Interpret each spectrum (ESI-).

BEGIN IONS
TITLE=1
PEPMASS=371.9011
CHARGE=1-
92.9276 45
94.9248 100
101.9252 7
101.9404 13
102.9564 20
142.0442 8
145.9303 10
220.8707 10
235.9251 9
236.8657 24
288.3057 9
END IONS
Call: Likely inorganic or metal-containing ion. Confidence 0.80. tR 0.6 min. CE 35.

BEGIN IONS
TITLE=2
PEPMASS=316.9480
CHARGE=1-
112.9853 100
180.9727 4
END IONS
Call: Probably not a sample metabolite as such: salt cluster ion, C5HO6F6Na2-. Confidence 0.95. tR 0.6 min. CE 35.

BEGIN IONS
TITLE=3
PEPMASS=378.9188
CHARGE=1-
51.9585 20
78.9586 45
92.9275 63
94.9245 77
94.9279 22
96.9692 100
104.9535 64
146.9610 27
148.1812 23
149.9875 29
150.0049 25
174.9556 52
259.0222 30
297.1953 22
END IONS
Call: Likely inorganic or metal-containing ion. Confidence 0.80. tR 0.6 min. CE 35.

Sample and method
Organism or sample type: Vibrio cholerae
Acquired on: Thermo Fusion Orbitrap
Method: rp neg
Material: bacterial cells
Strain: N16961 background
Run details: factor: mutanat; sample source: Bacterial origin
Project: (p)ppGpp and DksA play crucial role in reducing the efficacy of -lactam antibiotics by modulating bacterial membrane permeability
